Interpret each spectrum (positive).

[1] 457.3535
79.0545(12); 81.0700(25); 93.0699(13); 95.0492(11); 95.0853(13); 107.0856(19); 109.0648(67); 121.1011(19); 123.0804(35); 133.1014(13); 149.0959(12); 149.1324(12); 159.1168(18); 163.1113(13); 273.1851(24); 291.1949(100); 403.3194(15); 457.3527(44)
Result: Low-mass fragments fit 163.1113 C11H15O+, 159.1168 C12H15+, 149.1324 C11H17+, 149.0959 C10H13O+, 133.1014 C10H13+, 123.0804 C8H11O+, 121.1011 C9H13+, 109.0648 C7H9O+, 107.0856 C8H11+, 95.0853 C7H11+, 95.0492 C6H7O+, 93.0699 C7H9+, 81.0700 C6H9+, 79.0545 C6H7+. Ranked ion formulas (unconfirmed): C27H45N4O2+ (score 0.41, explains 100%). Observed at 6.7 min.

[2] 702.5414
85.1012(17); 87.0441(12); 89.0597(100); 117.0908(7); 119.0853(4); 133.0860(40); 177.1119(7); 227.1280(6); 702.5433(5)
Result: Low-mass fragments fit 133.0860 C6H13O3+, 117.0908 C6H13O2+, 89.0597 C4H9O2+, 87.0441 C4H7O2+, 85.1012 C6H13+. Often a marker: 133.0860 (polyethylene glycol unit), 89.0597 (polyethylene glycol unit); isomers are possible. Observed at 6.6 min.

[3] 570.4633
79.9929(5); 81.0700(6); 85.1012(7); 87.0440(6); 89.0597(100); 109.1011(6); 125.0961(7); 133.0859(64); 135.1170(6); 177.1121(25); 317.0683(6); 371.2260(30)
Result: Low-mass fragments fit 135.1170 C10H15+, 133.0859 C6H13O3+, 125.0961 C8H13O+, 109.1011 C8H13+, 89.0597 C4H9O2+, 87.0440 C4H7O2+, 85.1012 C6H13+, 81.0700 C6H9+. Often a marker: 133.0859 (polyethylene glycol unit), 89.0597 (polyethylene glycol unit); isomers are possible. Observed at 6.8 min.

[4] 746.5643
83.0856(5) <C6H11+>; 85.1012(20) <C6H13+>; 87.0441(12) <C4H7O2+>; 89.0597(100) <C4H9O2+>; 117.0909(9) <C6H13O2+>; 133.0858(50) <C6H13O3+>; 177.1120(16) <C8H17O4+>; 227.1267(5) <C12H19O4+>; 729.5360(6) <C37H77O13+ (NH3 lost)>; 746.5629(6) <C37H80NO13+ (precursor)>
Result: Best ion formula, uncertain: C37H80NO13+. A better scan would help confirm this. (p = 0.66). Observed at 6.5 min.
Candidates for C37H76O13 [M+NH4]+, with the chance of each: CCCCCCCCCCCCCOCCOCCOCCOCCOCCOCCOCCOCCOCCOCCOCCOCCO (13%); not listed (87%)

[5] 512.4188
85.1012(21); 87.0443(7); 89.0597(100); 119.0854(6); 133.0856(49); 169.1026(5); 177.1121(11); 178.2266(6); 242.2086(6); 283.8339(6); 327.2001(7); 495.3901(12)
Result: Low-mass fragments fit 133.0856 C6H13O3+, 119.0854 C9H11+, 89.0597 C4H9O2+, 87.0443 C4H7O2+, 85.1012 C6H13+. Often a marker: 133.0856 (polyethylene glycol unit), 89.0597 (polyethylene glycol unit); isomers are possible. Observed at 6.6 min.

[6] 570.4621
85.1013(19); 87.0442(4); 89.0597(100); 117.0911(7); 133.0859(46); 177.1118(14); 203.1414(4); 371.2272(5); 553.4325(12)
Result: Low-mass fragments fit 133.0859 C6H13O3+, 117.0911 C6H13O2+, 89.0597 C4H9O2+, 85.1013 C6H13+. Often a marker: 133.0859 (polyethylene glycol unit), 89.0597 (polyethylene glycol unit); isomers are possible. Observed at 6.7 min.

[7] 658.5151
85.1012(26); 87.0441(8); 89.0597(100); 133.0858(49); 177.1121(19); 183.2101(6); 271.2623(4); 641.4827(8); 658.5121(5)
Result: Low-mass fragments fit 133.0858 C6H13O3+, 89.0597 C4H9O2+, 87.0441 C4H7O2+, 85.1012 C6H13+. Often a marker: 133.0858 (polyethylene glycol unit), 89.0597 (polyethylene glycol unit); isomers are possible. Observed at 6.6 min.

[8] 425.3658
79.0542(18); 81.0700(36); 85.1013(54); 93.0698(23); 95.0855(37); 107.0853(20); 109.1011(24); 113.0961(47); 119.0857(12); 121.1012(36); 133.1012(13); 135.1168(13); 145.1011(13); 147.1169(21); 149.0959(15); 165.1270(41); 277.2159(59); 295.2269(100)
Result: Low-mass fragments fit 165.1270 C11H17O+, 149.0959 C10H13O+, 147.1169 C11H15+, 145.1011 C11H13+, 135.1168 C10H15+, 133.1012 C10H13+, 121.1012 C9H13+, 119.0857 C9H11+, 113.0961 C7H13O+, 109.1011 C8H13+, 107.0853 C8H11+, 95.0855 C7H11+, 93.0698 C7H9+, 85.1013 C6H13+, 81.0700 C6H9+, 79.0542 C6H7+. Observed at 7.3 min.

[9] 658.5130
85.1012(21) <C6H13+>; 87.0441(7) <C4H7O2+>; 89.0597(100) <C4H9O2+>; 117.0912(6) <C6H13O2+>; 133.0859(42) <C6H13O3+>; 177.1123(8) <C8H17O4+>
Result: Tentatively C13-Alcohol-10-ethoxylate, CCCCCCCCCCCCCOCCOCCOCCOCCOCCOCCOCCOCCOCCOCCO or a related isomer (C33H68O11, [M+NH4]+). (p = 0.52). Observed at 6.6 min.
Candidates for C33H68O11 [M+NH4]+, with the chance of each: C13-Alcohol-10-ethoxylate, CCCCCCCCCCCCCOCCOCCOCCOCCOCCOCCOCCOCCOCCOCCO (41%); CC(C)CCCCCCCCCCOCCOCCOCCOCCOCCOCCOCCOCCOCCOCCO (5%); not listed (54%)

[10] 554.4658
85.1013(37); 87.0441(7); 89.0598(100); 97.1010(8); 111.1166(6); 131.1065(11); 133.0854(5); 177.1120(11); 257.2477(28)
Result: Low-mass fragments fit 131.1065 C7H15O2+, 111.1166 C8H15+, 97.1010 C7H13+, 89.0598 C4H9O2+, 87.0441 C4H7O2+, 85.1013 C6H13+. Often a marker: 89.0598 (polyethylene glycol unit); isomers are possible. Observed at 7.4 min.

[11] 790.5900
85.1012(24) <C6H13+>; 87.0441(17) <C4H7O2+>; 89.0597(100) <C4H9O2+>; 99.1169(4) <C7H15+>; 111.1168(5) <C8H15+>; 117.0908(6) <C6H13O2+>; 133.0858(63) <C6H13O3+>; 177.1124(18) <C8H17O4+>; 271.2637(5) <C17H35O2+>; 773.5607(6) <C39H81O14+ (NH3 lost)>; 790.5795(9) <C39H84NO14+ (precursor)>
Result: C39H84NO14+; most likely C39H80O14 as [M+NH4]+. No structure assigned. (p = 0.84). Observed at 6.4 min.
Candidates for C39H80O14 [M+NH4]+, with the chance of each: CCCCCCCCCCCCCOCCOCCOCCOCCOCCOCCOCCOCCOCCOCCOCCOCCOCCO (45%); CC(C)CCCCCCCCCCOCCOCCOCCOCCOCCOCCOCCOCCOCCOCCOCCOCCOCCO (5%); not listed (50%)

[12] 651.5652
95.0853(5) <C7H11+>; 115.0865(100) <C5H11N2O+>; 116.0704(10) <C5H10NO2+>; 351.3000(14) <C21H39N2O2+>; 375.9765(4); 377.3155(21) <C23H41N2O2+>; 378.3003(8) <C23H40NO3+>; 395.3259(8) <C23H43N2O3+>; 651.5665(31) <C39H75N2O5+ (precursor)>
Result: C39H75N2O5+; most likely C39H74N2O5 as [M+H]+. No structure assigned. Class: Carboxylic acids and derivatives. A better scan would help confirm this. (p = 0.87). Observed at 7.4 min.
Candidates for C39H74N2O5 [M+H]+, with the chance of each: CCCCCCCCC=CCCCCCCCC(=O)OC(CCCCCCCCCCCCC)CC(=O)NC(CCCN)C(=O)O (in silico) (7%); CCCCCCCCC=CCCCCCCCC(=O)OC(CCCCCCCC)CCCCCCC(=O)NC(CCCN)C(=O)O (6%); not listed (87%)

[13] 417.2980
83.0857(19) <C6H11+>; 85.1012(12) <C6H13+>; 149.0233(100) <C8H5O3+>; 417.2985(4) <C26H41O4+ (precursor)>
Result: C26H41O4+; most likely C26H40O4 as [M+H]+. No structure assigned. (p = 0.78). Observed at 7.4 min.
Candidates for C26H40O4 [M+H]+, with the chance of each: CCCCCC=CCCOC(=O)c1ccccc1C(=O)OCCCCCCCCC (in silico) (13%); not listed (87%)

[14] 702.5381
85.1012(24) <C6H13+>; 87.0438(9) <C4H7O2+>; 89.0597(100) <C4H9O2+>; 117.0910(7) <C6H13O2+>; 133.0858(53) <C6H13O3+>; 177.1122(14) <C8H17O4+>; 685.5044(5); 702.5329(6) <C35H76NO12+ (precursor)>
Result: C35H76NO12+; most likely C35H72O12 as [M+NH4]+. No structure assigned. (p = 0.80). Observed at 6.5 min.
Candidates for C35H72O12 [M+NH4]+, with the chance of each: CCCCCCCCCCCCCOCCOCCOCCOCCOCCOCCOCCOCCOCCOCCOCCO (47%); CC(C)CCCCCCCCCCOCCOCCOCCOCCOCCOCCOCCOCCOCCOCCOCCO (4%); not listed (49%)

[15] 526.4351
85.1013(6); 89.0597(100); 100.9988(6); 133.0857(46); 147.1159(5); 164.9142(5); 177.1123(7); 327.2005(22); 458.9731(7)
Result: Low-mass fragments fit 133.0857 C6H13O3+, 89.0597 C4H9O2+, 85.1013 C6H13+. Often a marker: 133.0857 (polyethylene glycol unit), 89.0597 (polyethylene glycol unit); isomers are possible. Observed at 6.8 min.

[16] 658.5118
85.1012(25) <C6H13+>; 87.0441(10) <C4H7O2+>; 89.0597(100) <C4H9O2+>; 117.0910(7) <C6H13O2+>; 133.0859(50) <C6H13O3+>; 177.1121(15) <C8H17O4+>; 641.4825(10) <C33H69O11+ (NH3 lost)>; 658.5112(6) <C33H72NO11+ (precursor)>
Result: Tentatively C13-Alcohol-10-ethoxylate, CCCCCCCCCCCCCOCCOCCOCCOCCOCCOCCOCCOCCOCCOCCO or a related isomer (C33H68O11, [M+NH4]+). Class: Organooxygen compounds. (p = 0.52). Observed at 6.6 min.
Candidates for C33H68O11 [M+NH4]+, with the chance of each: C13-Alcohol-10-ethoxylate, CCCCCCCCCCCCCOCCOCCOCCOCCOCCOCCOCCOCCOCCOCCO (41%); CC(C)CCCCCCCCCCOCCOCCOCCOCCOCCOCCOCCOCCOCCOCCO (5%); not listed (54%)

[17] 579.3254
152.9946(17) <C3H6O5P+>; 162.9788(13) <C4H4O5P+>; 180.9897(69) <C4H6O6P+>; 191.0102(6) <C6H8O5P+>; 216.9886(8) <C7H6O6P+>; 219.0053(13) <C7H8O6P+>; 234.9996(47) <C7H8O7P+>; 237.0528(14) <C8H14O6P+>; 244.9847(17) <C8H6O7P+>; 262.9949(100) <C8H8O8P+>; 263.0222(7); 267.1197(9); 291.0633(7) <C11H16O7P+>; 319.0572(22); 323.1443(9); 375.1193(10); 393.1296(7) <C16H26O9P+ (C12H26O lost)>; 449.1915(9) <C20H34O9P+ (C8H18O lost)>
Result: C28H52O10P+; most likely C28H51O10P as [M+H]+. No structure assigned. (p = 0.84). Observed at 7.5 min.
Candidates for C28H51O10P [M+H]+, with the chance of each: CCCCOC(=O)CC(C(=O)OCCCC)P(=O)(OCCCC)C(CC(=O)OCCCC)C(=O)OCCCC (in silico) (18%); not listed (82%)

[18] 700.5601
85.1013(39) <C6H13+>; 87.0442(9) <C4H7O2+>; 89.0597(100) <C4H9O2+>; 97.1011(9) <C7H13+>; 117.0909(22) <C6H13O2+>; 121.0656(6) <C8H9O+>; 122.8755(5); 131.1071(8) <C7H15O2+>; 133.0857(16) <C6H13O3+>; 161.1169(6) <C8H17O3+>; 177.1123(13) <C8H17O4+>; 227.1286(8) <C12H19O4+>; 257.2471(32) <C16H33O2+>; 271.1028(6) <C9H19O9+>; 301.2732(10) <C18H37O3+>; 575.7725(6); 618.1680(7); 626.9490(6)
Result: Best ion formula, uncertain: C36H78NO11+. A better scan would help confirm this. (p = 0.55). Observed at 7.5 min.
Candidates for C36H74O11 [M+NH4]+, with the chance of each: CCCCCCCCCCCCCCCCOCCOCCOCCOCCOCCOCCOCCOCCOCCOCCO (23%); not listed (77%)

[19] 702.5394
85.1014(22) <C6H13+>; 87.0441(15) <C4H7O2+>; 87.8927(5); 89.0597(100) <C4H9O2+>; 117.0908(7) <C6H13O2+>; 125.0960(7) <C8H13O+>; 133.0858(53) <C6H13O3+>; 177.1121(14) <C8H17O4+>; 225.9145(4); 440.3451(5); 494.7977(5); 503.3123(4); 685.5115(8) <C35H73O12+ (NH3 lost)>; 702.5453(6)
Result: C35H76NO12+; most likely C35H72O12 as [M+NH4]+. No structure assigned. (p = 0.79). Observed at 6.6 min.
Candidates for C35H72O12 [M+NH4]+, with the chance of each: CCCCCCCCCCCCCOCCOCCOCCOCCOCCOCCOCCOCCOCCOCCOCCO (47%); CC(C)CCCCCCCCCCOCCOCCOCCOCCOCCOCCOCCOCCOCCOCCOCCO (4%); not listed (49%)

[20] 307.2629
81.0699(99) <C6H9+>; 93.0698(19) <C7H9+>; 95.0854(100) <C7H11+>; 107.0855(20) <C8H11+>; 109.1011(47) <C8H13+ (C12H22O2 lost)>; 121.1010(22) <C9H13+ (C11H22O2 lost)>; 123.1169(24) <C9H15+ (C11H20O2 lost)>; 131.0854(12) <C10H11+ (C10H24O2 lost)>; 135.1168(24) <C10H15+ (C10H20O2 lost)>; 137.1328(18) <C10H17+ (C10H18O2 lost)>; 145.1011(10) <C11H13+ (C9H22O2 lost)>; 149.1324(11) <C11H17+ (C9H18O2 lost)>; 159.1166(11) <C12H15+ (C8H20O2 lost)>; 163.1485(10) <C12H19+ (C8H16O2 lost)>; 173.1325(12); 243.2100(10) <C18H27+ (C2H8O2 lost)>; 261.2224(11); 307.2635(22) <C20H35O2+ (precursor)>
Result: C20H35O2+; most likely C20H34O2 as [M+H]+. No structure assigned. Class: Fatty Acyls. (p = 0.96). Observed at 7.0 min.

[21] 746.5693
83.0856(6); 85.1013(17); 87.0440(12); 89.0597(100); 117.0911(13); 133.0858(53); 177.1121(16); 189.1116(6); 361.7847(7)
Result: Low-mass fragments fit 133.0858 C6H13O3+, 117.0911 C6H13O2+, 89.0597 C4H9O2+, 87.0440 C4H7O2+, 85.1013 C6H13+, 83.0856 C6H11+. Often a marker: 133.0858 (polyethylene glycol unit), 89.0597 (polyethylene glycol unit); isomers are possible. Observed at 6.6 min.

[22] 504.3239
263.0465(23) <C13H12O4P+>; 319.1094(48) <C17H20O4P+ (C12H27N lost)>; 375.1718(100) <C21H28O4P+ (C8H19N lost)>; 431.2342(35) <C25H36O4P+ (C4H11N lost)>; 487.2973(23) <C29H44O4P+ (NH3 lost)>
Result: [M+NH4]+ of C29H43O4P; best candidate, uncertain: CC(C)(C)c1cc2c(c(C(C)(C)C)c1)OP(=O)(O)Oc1c(cc(C(C)(C)C)cc1C(C)(C)C)C2. (p = 0.63). Observed at 6.9 min.
Candidates for C29H43O4P [M+NH4]+, with the chance of each: CC(C)(C)c1cc2c(c(C(C)(C)C)c1)OP(=O)(O)Oc1c(cc(C(C)(C)C)cc1C(C)(C)C)C2 (63%); not listed (37%)

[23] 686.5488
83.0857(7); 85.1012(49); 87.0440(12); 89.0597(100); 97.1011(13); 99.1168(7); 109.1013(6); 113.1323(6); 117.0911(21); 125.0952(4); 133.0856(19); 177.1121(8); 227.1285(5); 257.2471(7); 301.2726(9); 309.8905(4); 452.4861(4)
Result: Low-mass fragments fit 133.0856 C6H13O3+, 117.0911 C6H13O2+, 113.1323 C8H17+, 109.1013 C8H13+, 99.1168 C7H15+, 97.1011 C7H13+, 89.0597 C4H9O2+, 87.0440 C4H7O2+, 85.1012 C6H13+, 83.0857 C6H11+. Often a marker: 133.0856 (polyethylene glycol unit), 89.0597 (polyethylene glycol unit); isomers are possible. Observed at 7.2 min.

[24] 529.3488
109.1005(5) <C8H13+>; 147.1166(5) <C11H15+>; 233.1143(17) <C12H18NaO3+>; 319.2242(96) <C18H32NaO3+>; 529.3511(100) <C30H50NaO6+ (precursor)>
Result: C30H50NaO6+; most likely C30H50O6 as [M+Na]+. No structure assigned. A better scan would help confirm this. (p = 0.75). Observed at 7.2 min.

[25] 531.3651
203.0304(3); 233.1147(68) <C12H18NaO3+>; 235.1299(5) <C12H20NaO3+>; 319.2237(13) <C18H32NaO3+>; 321.2392(27) <C18H34NaO3+>; 375.2039(4); 433.4110(4); 527.6276(5); 531.3664(100) <C30H52NaO6+ (precursor)>
Result: The ion is C30H52NaO6+. A better scan would help confirm this. (p = 0.93). Observed at 7.1 min.

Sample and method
Source given for the study: Homo sapiens
Acquired on: Q Exactive
Setting: house
Material: surface swab
Extract: ethanol
Title: Homechem LCMS data
MassIVE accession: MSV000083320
